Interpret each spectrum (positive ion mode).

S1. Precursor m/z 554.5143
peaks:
  536.503: 100  # C34H66NO3+ (loss of H2O)
  282.280: 42  # C18H36NO+
  537.507: 34
  538.517: 33
  123.041: 23
  123.081: 23
  181.085: 21  # C10H13O3+
  264.269: 19  # C18H34N+
  135.117: 14  # C10H15+
  252.269: 14  # C17H34N+
  95.086: 14  # C7H11+
  195.100: 13
  284.295: 13  # C18H38NO+
  266.286: 13  # C18H36N+
  237.109: 13
  97.066: 13  # C6H9O+
  124.087: 13
  551.630: 13
  123.117: 12  # C9H15+
  121.102: 12  # C9H13+
  270.280: 11  # C17H36NO+
  197.078: 10
  137.058: 10
  109.102: 10  # C8H13+
  255.121: 10
  253.216: 9  # C16H29O2+
  107.087: 9  # C8H11+
  193.085: 9
  251.126: 9
  113.061: 9  # C6H9O2+
  163.075: 9  # C10H11O2+
  267.120: 8
  183.064: 8
  518.493: 8  # C34H64NO2+ (loss of 2 H2O)
  223.096: 8
  295.154: 8
Identity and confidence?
Likely formula C34H67NO4 ([M+H]+, ion C34H68NO4+). Estimated probability 0.91. Retention 640 s.

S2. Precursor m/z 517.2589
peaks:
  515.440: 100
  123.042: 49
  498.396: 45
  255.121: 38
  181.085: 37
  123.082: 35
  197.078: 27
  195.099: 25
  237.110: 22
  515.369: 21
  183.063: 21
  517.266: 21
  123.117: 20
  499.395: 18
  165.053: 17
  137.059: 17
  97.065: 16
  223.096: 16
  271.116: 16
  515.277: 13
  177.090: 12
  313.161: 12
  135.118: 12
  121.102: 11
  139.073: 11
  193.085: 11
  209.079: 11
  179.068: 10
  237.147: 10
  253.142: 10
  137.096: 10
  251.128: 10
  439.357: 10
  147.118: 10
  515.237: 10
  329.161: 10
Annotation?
Low-mass fragments fit 147.118 C11H15+, 135.118 C10H15+, 121.102 C9H13+. Retention 585 s.

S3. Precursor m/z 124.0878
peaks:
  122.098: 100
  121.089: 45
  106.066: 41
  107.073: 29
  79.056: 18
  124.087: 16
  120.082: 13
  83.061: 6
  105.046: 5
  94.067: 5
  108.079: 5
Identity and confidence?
Ion formula probably C6H10N3+. May be an in-source fragment. Much of the strong signal is not assigned to this ion. Retention 790 s.

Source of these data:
Study organism: Homo sapiens
MS platform: maXis
Study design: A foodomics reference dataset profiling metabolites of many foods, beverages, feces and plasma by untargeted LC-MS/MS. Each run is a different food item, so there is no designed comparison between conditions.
This injection: method: C18 RP-UHPLC, positive polarity, Bruker maXis Impact; extract: ethanol
Data set: CIAO C18-LC-MS/MS Positive Polarity
